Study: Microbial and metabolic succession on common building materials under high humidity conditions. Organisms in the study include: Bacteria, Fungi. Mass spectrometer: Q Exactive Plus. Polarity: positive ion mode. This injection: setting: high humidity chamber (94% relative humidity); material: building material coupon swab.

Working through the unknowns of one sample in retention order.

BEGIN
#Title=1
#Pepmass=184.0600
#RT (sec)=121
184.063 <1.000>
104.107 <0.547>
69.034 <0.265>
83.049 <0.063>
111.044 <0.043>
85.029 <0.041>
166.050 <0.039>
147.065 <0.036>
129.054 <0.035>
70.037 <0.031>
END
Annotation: Low-mass fragments fit 111.044 C6H7O2+, 85.029 C4H5O2+, 83.049 C5H7O+, 69.034 C4H5O+.

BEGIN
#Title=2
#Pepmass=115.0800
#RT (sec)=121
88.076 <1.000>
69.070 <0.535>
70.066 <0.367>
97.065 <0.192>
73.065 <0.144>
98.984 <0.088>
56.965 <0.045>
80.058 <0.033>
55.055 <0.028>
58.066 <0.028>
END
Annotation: Unassigned.

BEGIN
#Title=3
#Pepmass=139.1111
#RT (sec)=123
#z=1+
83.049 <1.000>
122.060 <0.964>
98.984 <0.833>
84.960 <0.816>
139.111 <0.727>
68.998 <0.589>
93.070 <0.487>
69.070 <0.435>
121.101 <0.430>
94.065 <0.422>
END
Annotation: The ion is C9H15O+.

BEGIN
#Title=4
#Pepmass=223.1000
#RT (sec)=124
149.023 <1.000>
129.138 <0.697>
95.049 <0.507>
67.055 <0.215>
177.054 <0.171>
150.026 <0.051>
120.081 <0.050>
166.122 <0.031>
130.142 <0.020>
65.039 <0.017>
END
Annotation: Low-mass fragments fit 67.055 C5H7+.

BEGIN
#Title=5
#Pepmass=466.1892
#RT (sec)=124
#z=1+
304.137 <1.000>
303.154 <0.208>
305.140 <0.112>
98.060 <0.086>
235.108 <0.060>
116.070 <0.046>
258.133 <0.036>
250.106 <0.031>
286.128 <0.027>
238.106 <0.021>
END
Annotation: Best ion formula, uncertain: C19H32NO12+.
Assigned peaks: 98.060: C5H8NO+ | 116.070: C5H10NO2+ | 304.137: C13H22NO7+
Ranked candidates for C19H31NO12 [M+H]+: COC1=C(NC(CCC(=O)O)COC2OC(CO)C(O)C(O)C2O)CC(O)(CO)CC1=O 30% | other 70%

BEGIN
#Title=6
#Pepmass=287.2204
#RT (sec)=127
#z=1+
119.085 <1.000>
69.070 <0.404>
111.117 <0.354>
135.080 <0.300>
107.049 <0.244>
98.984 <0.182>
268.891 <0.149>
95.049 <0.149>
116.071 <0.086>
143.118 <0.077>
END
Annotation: [M+H]+ of C16H30O4, probably 2,2,4-Trimethyl-1,3-pentadienol diisobutyrate, CC(C)C(=O)OCC(C)(C)C(OC(=O)C(C)C)C(C)C.
Assigned peaks: 69.070: C5H9+ | 95.049: C6H7O+ | 107.049: C7H7O+ | 111.117: C8H15+ | 119.085: C9H11+ | 135.080: C9H11O+
Ranked candidates for C16H30O4 [M+H]+: 2,2,4-Trimethyl-1,3-pentadienol diisobutyrate, CC(C)C(=O)OCC(C)(C)C(OC(=O)C(C)C)C(C)C 79% | other 21%

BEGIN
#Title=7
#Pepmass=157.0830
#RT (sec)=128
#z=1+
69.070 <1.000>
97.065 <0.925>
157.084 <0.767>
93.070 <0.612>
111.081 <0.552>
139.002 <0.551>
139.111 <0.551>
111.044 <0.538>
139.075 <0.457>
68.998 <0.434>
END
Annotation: Best ion formula, uncertain: C6H14NaO3+. This scan alone may not settle the call.

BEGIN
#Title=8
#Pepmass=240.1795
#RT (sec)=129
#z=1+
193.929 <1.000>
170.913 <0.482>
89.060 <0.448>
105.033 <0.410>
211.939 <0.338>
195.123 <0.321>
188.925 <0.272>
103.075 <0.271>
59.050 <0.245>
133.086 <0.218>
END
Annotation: The ion is C10H26NO5+. Some main peaks are unassigned, so the spectrum may be mixed.

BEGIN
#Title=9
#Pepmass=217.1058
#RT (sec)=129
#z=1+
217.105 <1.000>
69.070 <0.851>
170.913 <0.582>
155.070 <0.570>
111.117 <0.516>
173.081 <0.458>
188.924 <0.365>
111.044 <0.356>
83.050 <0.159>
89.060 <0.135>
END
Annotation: Low-mass fragments fit 111.117 C8H15+, 111.044 C6H7O2+, 89.060 C4H9O2+, 83.050 C5H7O+, 69.070 C5H9+. Often a marker: 89.060 (polyethylene glycol unit); isomers are possible.

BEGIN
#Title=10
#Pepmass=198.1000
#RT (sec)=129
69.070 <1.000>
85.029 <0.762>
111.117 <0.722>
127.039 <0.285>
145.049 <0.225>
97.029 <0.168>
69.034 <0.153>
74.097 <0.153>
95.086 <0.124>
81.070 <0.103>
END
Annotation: Low-mass fragments fit 127.039 C6H7O3+, 95.086 C7H11+, 81.070 C6H9+, 74.097 C4H12N+, 69.070 C5H9+.

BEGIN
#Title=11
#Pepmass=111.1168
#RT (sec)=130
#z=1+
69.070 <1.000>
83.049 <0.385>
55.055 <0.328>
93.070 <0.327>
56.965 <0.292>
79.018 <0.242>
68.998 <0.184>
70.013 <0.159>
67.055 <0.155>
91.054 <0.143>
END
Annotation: Best ion formula, uncertain: C8H15+.

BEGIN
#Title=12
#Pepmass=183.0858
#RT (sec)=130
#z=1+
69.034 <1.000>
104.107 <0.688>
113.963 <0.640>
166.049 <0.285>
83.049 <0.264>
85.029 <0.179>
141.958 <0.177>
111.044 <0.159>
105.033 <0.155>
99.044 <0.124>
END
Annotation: [M+H]+ of C6H14O6; a weak lead is Mannitol, OCC(O)C(O)C(O)C(O)CO or something close to it. Some main peaks are unassigned, so the spectrum may be mixed.

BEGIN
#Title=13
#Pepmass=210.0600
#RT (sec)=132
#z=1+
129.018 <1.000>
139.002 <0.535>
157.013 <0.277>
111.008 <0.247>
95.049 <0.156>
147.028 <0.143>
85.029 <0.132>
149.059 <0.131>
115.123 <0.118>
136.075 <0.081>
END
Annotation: [M+NH4]+ of C6H8O7, probably Citric acid, O=C(O)CC(O)(CC(=O)O)C(=O)O.
Assigned peaks: 85.029: C4H5O2+ | 111.008: C5H3O3+ (CH9NO4 lost) | 129.018: C5H5O4+ (CH7NO3 lost) | 147.028: C5H7O5+ (CH5NO2 lost) | 157.013: C6H5O5+ (2 H2O + NH3 lost)
Ranked candidates for C6H8O7 [M+NH4]+: Citric acid, O=C(O)CC(O)(CC(=O)O)C(=O)O 81% | other 19%

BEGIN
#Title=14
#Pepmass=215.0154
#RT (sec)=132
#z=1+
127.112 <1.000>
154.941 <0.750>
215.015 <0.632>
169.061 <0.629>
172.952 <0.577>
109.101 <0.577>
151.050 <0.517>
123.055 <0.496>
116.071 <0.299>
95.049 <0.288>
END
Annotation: The ion is C6H8NaO7+. This ion alone may not settle the call. Some main peaks are unassigned, so the spectrum may be mixed.

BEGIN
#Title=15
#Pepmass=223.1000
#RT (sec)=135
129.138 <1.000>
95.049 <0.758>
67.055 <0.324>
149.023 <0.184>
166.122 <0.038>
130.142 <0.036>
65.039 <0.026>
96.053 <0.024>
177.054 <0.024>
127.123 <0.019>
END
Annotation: Low-mass fragments fit 67.055 C5H7+.

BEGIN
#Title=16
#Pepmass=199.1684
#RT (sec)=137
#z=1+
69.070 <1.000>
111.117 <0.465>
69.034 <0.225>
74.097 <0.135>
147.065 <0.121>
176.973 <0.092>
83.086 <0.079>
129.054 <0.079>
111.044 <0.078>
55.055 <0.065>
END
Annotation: Likely formula C12H22O2 ([M+H]+, ion C12H23O2+).
Assigned peaks: 55.055: C4H7+ | 69.034: C4H5O+ | 69.070: C5H9+ | 83.086: C6H11+ | 111.117: C8H15+ (C4H8O2 lost)

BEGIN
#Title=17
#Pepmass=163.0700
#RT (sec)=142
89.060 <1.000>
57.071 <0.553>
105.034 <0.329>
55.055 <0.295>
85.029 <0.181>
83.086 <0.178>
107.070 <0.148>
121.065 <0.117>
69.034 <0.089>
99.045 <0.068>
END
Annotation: Low-mass fragments fit 107.070 C4H11O3+, 89.060 C4H9O2+, 85.029 C4H5O2+. Often a marker: 89.060 (polyethylene glycol unit); isomers are possible.

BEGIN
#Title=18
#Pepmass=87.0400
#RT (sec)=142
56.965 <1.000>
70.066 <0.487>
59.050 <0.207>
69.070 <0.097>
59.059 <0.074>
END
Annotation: No annotation.

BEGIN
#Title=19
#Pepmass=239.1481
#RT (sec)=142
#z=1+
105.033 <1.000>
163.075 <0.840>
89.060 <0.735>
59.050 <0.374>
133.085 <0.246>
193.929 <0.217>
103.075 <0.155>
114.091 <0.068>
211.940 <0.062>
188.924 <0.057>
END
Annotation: [M+H]+ of C10H22O6; best candidate, uncertain: pentaethylene glycol, OCCOCCOCCOCCOCCO.
Assigned peaks: 59.050: C3H7O+ | 89.060: C4H9O2+ | 103.075: C5H11O2+ | 105.033: C7H5O+ | 133.085: C6H13O3+
Ranked candidates for C10H22O6 [M+H]+: pentaethylene glycol, OCCOCCOCCOCCOCCO 52% | other 48%

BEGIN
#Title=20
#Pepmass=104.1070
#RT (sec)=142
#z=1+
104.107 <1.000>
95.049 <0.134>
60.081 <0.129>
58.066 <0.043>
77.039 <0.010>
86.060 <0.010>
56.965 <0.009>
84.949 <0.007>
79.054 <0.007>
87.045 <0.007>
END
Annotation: Best ion formula, uncertain: C5H14NO+. Likely class: Organonitrogen compounds.
Assigned peaks: 58.066: C3H8N+ (C2H6O lost) | 60.081: C3H10N+ (C2H4O lost) | 104.107: C5H14NO+ precursor

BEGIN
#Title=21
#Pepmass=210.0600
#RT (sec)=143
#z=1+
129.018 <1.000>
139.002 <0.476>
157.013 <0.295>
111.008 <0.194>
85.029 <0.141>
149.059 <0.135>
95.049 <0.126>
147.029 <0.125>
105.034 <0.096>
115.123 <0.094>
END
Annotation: [M+NH4]+ of C6H8O7, probably Citric acid, O=C(O)CC(O)(CC(=O)O)C(=O)O. Likely class: Carboxylic acids and derivatives.
Assigned peaks: 85.029: C4H5O2+ | 111.008: C5H3O3+ (CH9NO4 lost) | 129.018: C5H5O4+ (CH7NO3 lost) | 147.029: C5H7O5+ (CH5NO2 lost) | 157.013: C6H5O5+ (2 H2O + NH3 lost)
Ranked candidates for C6H8O7 [M+NH4]+: Citric acid, O=C(O)CC(O)(CC(=O)O)C(=O)O 82% | other 18%

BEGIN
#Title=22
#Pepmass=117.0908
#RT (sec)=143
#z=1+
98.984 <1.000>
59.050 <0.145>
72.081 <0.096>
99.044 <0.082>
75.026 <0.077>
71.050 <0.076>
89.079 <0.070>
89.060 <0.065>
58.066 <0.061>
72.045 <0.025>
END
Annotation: Best ion formula, uncertain: C6H13O2+. Some main peaks are unassigned, so the spectrum may be mixed.

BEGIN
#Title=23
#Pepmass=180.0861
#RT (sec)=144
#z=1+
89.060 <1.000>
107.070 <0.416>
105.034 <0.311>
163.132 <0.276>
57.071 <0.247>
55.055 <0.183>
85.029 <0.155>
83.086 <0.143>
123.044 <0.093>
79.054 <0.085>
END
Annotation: Likely formula C6H10O5 ([M+NH4]+, ion C6H14NO5+).
Assigned peaks: 55.055: C4H7+ | 57.071: C4H9+ | 85.029: C4H5O2+ (C2H9NO3 lost) | 89.060: C4H9O2+ (C2H5NO3 lost) | 107.070: C4H11O3+ (C2H3NO2 lost)
Ranked candidates for C6H10O5 [M+NH4]+: 1,6-anhydro-b-glucose, OC1C2COC(O2)C(O)C1O 30% | 3,6-anhydro-galactose, OC1OC2COC(C1O)C2O 9% | conduritol b epoxide, OC1C(O)C(O)C2OC2C1O 5% | other 56%

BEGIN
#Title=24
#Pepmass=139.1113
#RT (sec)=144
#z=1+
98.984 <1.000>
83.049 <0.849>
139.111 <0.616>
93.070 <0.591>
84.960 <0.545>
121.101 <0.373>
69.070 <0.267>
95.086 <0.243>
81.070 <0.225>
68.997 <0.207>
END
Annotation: Likely formula C9H14O ([M+H]+, ion C9H15O+).
Assigned peaks: 69.070: C5H9+ (C4H6O lost) | 81.070: C6H9+ (C3H6O lost) | 83.049: C5H7O+ (C4H8 lost) | 93.070: C7H9+ (C2H6O lost) | 95.086: C7H11+ (C2H4O lost) | 121.101: C9H13+ (H2O lost) | 139.111: C9H15O+ precursor
Ranked candidates for C9H14O [M+H]+: Isophorone, CC1=CC(=O)CC(C)(C)C1 4% | 7-methylocta-1,6-dien-3-one, C=CC(=O)CCC=C(C)C 4% | Trans,cis-2,6-Nonadienal, CCC=CCCC=CC=O 3% | other 89%

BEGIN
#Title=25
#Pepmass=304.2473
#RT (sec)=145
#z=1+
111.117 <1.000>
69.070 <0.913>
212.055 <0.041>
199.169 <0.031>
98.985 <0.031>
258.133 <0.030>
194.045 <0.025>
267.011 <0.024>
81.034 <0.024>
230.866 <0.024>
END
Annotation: [M+NH4]+ of C16H30O4, probably 2,2,4-Trimethyl-1,3-pentadienol diisobutyrate, CC(C)C(=O)OCC(C)(C)C(OC(=O)C(C)C)C(C)C.
Assigned peaks: 69.070: C5H9+ | 111.117: C8H15+
Ranked candidates for C16H30O4 [M+NH4]+: 2,2,4-Trimethyl-1,3-pentadienol diisobutyrate, CC(C)C(=O)OCC(C)(C)C(OC(=O)C(C)C)C(C)C 74% | other 26%

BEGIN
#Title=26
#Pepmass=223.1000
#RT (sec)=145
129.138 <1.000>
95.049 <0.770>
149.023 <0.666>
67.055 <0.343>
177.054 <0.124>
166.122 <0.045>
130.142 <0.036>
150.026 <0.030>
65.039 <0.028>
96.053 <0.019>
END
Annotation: Low-mass fragments fit 67.055 C5H7+.

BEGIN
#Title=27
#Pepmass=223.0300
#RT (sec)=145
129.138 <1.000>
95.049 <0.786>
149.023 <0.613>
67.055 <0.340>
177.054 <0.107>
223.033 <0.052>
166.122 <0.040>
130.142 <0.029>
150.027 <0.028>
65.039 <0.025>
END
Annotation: No annotation.

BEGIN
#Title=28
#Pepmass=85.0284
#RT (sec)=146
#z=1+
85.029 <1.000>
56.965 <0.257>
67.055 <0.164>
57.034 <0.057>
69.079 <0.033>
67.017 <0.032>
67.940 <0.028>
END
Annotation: Best ion formula, uncertain: C4H5O2+. This scan alone may not settle the call.

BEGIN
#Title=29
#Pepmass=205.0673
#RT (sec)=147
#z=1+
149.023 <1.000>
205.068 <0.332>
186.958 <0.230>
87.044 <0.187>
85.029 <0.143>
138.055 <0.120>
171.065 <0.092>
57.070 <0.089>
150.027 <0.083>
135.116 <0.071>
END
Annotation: Best ion formula, uncertain: C6H14NaO6+. Some main peaks are unassigned, so the spectrum may be mixed.

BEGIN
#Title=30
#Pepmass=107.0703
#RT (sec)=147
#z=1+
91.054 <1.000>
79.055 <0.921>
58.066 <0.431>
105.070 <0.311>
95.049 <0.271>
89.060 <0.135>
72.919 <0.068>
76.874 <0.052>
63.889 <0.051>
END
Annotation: Likely formula C4H10O3 ([M+H]+, ion C4H11O3+). Some main peaks are unassigned, so the spectrum may be mixed.

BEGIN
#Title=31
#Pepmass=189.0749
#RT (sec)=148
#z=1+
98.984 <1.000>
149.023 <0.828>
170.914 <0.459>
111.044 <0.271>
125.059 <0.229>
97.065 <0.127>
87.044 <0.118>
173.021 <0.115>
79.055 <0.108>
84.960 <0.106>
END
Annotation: The ion is C8H13O5+. This scan alone may not settle the call. Some main peaks are unassigned, so the spectrum may be mixed.

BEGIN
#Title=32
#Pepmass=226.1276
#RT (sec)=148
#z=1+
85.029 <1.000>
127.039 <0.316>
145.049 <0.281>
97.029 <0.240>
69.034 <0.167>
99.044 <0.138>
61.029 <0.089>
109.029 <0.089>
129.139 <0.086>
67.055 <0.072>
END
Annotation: [M+NH4]+ of C8H16O6; a weak lead is Eleutheroside C, CCOC1OC(CO)C(O)C(O)C1O or something close to it. Likely class: Organooxygen compounds.
Assigned peaks: 61.029: C2H5O2+ | 67.055: C5H7+ | 69.034: C4H5O+ | 85.029: C4H5O2+ | 97.029: C5H5O2+ | 99.044: C5H7O2+ | 109.029: C6H5O2+ | 127.039: C6H7O3+ (C2H13NO3 lost) | 145.049: C6H9O4+ (C2H11NO2 lost)
Ranked candidates for C8H16O6 [M+NH4]+: Eleutheroside C, CCOC1OC(CO)C(O)C(O)C1O 60% | 5-ethoxy-2-(hydroxymethyl)oxane-3,4,5-triol, CCOC1(O)COC(CO)C(O)C1O 5% | other 35%

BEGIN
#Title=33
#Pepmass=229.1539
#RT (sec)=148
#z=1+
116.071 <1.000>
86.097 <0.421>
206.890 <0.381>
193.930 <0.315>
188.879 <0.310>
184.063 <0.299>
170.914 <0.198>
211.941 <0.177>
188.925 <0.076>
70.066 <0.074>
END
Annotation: [M+H]+ of C11H20N2O3; a weak lead is H-Ile-Pro-OH, CCC(C)C(N)C(=O)N1CCCC1C(=O)O or something close to it.

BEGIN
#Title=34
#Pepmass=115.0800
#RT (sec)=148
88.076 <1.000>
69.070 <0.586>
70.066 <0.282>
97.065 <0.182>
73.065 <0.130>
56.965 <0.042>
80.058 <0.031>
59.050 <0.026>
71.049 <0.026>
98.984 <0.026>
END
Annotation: No annotation.
